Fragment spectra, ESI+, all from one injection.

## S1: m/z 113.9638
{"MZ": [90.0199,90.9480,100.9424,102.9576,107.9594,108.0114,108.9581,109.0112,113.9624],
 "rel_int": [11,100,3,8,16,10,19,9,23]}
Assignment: Reads as iron adduct ion (FeC2H4NO+). RT 13.0 min.

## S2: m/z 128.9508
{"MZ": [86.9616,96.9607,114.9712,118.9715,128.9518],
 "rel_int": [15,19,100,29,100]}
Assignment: Likely inorganic or metal-containing ion. RT 13.0 min.

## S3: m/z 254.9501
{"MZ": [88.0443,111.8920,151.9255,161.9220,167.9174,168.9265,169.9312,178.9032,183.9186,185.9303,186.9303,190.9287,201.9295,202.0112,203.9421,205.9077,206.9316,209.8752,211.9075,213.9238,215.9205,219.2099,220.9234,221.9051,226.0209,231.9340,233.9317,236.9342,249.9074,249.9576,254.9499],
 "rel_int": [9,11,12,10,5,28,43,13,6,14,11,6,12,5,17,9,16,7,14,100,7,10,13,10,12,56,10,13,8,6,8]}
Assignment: Likely inorganic or metal-containing ion. A better scan would help confirm this. RT 13.0 min.

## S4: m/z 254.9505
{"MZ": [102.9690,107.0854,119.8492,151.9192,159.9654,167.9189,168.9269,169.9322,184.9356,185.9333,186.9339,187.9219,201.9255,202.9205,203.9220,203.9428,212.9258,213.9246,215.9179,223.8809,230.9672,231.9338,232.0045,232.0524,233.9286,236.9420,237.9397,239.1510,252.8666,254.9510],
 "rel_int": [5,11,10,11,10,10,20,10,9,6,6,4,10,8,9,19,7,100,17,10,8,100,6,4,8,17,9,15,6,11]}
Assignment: Likely inorganic or metal-containing ion. RT 13.0 min.

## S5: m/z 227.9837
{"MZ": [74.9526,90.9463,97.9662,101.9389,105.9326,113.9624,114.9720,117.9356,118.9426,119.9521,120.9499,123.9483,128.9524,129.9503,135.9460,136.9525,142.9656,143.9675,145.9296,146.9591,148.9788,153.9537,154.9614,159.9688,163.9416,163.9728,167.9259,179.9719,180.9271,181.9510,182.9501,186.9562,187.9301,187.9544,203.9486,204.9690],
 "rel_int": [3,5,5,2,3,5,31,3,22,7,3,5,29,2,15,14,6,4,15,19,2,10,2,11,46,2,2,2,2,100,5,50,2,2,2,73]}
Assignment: Likely inorganic or metal-containing ion. RT 13.0 min.

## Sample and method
Acquired on: maXis
Sample metadata: run type: blank
Project: AMG 500 09202016
